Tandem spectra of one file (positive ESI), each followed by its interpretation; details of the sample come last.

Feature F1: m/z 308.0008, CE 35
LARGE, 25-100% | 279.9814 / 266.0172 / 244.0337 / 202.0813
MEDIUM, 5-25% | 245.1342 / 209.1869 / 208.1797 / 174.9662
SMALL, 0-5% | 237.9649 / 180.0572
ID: Reads as inorganic or metal-containing ion. A better scan would help confirm this. Observed at 3394 s.

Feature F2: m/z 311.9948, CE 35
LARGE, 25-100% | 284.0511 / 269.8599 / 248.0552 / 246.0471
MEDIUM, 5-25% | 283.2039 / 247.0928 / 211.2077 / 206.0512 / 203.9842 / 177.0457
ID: Reads as inorganic or metal-containing ion. A better scan would help confirm this. Observed at 3395 s.

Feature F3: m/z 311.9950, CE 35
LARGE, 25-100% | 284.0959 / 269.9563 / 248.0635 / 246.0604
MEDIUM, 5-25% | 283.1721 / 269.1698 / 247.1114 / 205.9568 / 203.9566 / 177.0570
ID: Reads as inorganic or metal-containing ion. A better scan would help confirm this. Observed at 3398 s.

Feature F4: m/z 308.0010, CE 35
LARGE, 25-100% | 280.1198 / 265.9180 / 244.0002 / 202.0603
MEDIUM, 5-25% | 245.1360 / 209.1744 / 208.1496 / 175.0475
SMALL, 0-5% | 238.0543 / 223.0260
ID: Reads as inorganic or metal-containing ion. A better scan would help confirm this. Observed at 3398 s.

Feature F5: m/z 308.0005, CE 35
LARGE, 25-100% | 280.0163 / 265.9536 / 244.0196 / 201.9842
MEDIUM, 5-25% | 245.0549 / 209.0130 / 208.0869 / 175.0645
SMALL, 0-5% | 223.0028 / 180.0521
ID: Reads as inorganic or metal-containing ion. A better scan would help confirm this. Observed at 3396 s.

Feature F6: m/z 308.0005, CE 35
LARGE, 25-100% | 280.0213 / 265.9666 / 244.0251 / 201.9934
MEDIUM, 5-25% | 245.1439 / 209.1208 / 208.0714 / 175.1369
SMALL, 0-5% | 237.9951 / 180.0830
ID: Reads as inorganic or metal-containing ion. A better scan would help confirm this. Observed at 3399 s.

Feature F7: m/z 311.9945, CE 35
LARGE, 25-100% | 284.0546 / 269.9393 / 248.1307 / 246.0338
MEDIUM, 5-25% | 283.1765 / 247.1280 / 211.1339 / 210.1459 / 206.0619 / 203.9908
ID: Reads as inorganic or metal-containing ion. A better scan would help confirm this. Observed at 3396 s.

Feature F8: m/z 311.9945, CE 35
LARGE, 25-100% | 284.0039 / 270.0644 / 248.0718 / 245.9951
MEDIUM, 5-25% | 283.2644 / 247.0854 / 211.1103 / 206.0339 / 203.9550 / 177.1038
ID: Reads as inorganic or metal-containing ion. A better scan would help confirm this. Observed at 3400 s.

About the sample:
Source given for the study: Brassica oleracea var. capitata
Mass spectrometer: LTQ-FT (Thermo Fisher Scientific)
Sample: tissue: leaf; organism: Brassica oleracea var. capitata; cultivar: Hatukoi
Dataset: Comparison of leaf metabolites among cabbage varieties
